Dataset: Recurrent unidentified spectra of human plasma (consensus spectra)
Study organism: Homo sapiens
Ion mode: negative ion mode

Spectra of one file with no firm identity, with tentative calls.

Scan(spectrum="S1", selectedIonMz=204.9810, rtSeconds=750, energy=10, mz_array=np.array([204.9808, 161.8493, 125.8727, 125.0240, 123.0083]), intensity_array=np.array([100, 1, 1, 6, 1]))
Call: Ion C6H5O6S-, likely [M-H]- of C6H6O6S; structure open.
Fragment ions: 204.9808 C6H5O6S- precursor; 125.0240 C6H5O3- (loss of SO3)

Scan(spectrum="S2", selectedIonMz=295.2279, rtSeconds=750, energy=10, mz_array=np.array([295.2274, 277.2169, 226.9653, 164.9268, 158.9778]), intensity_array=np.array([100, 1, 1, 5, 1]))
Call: Composition C18H31O3-; not identified further.

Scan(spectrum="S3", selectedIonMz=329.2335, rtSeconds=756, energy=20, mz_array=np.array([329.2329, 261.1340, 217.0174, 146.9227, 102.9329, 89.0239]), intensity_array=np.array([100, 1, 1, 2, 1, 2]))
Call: Composition C18H33O5-; not identified further.

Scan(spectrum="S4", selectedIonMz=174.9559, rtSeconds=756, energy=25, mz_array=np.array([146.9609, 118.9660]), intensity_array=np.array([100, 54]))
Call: Reads as calcium adduct ion (CaC3H3O6-).

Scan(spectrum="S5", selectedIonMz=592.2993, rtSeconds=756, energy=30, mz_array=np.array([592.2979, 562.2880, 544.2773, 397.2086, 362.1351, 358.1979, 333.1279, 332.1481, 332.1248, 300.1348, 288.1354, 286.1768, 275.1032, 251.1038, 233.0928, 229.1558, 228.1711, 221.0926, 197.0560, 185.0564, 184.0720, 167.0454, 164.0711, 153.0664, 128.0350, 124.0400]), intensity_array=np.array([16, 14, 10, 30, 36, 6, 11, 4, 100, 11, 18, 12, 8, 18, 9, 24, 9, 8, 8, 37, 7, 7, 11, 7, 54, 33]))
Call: Neutral losses: CH2O to 562.2880. By mass alone: 167.0454 C7H7N2O3-, 153.0664 C7H9N2O2-, 128.0350 C5H6NO3-, 124.0400 C6H6NO2-. Tentative formulas, best first: C28H42N5O9- (100% of fragment height). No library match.

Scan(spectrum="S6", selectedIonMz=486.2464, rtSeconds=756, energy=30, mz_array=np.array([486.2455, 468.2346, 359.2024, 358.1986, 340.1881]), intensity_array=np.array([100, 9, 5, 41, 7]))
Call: Neutral losses: H2O to 468.2346, C6H10O4 to 340.1881. Tentative formulas, best first: C22H36N3O9- (95% of fragment height). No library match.

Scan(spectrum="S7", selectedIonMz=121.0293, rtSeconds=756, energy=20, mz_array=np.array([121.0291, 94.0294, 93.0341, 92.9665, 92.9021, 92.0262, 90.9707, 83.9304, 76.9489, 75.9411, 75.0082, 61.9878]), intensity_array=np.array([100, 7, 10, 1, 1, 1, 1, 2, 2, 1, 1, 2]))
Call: Composition C7H5O2-; not identified further.

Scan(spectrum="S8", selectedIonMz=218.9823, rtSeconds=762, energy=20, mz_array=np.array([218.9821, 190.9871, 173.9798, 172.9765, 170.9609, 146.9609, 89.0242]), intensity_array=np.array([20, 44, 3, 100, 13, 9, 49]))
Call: Reads as inorganic or metal-containing ion.
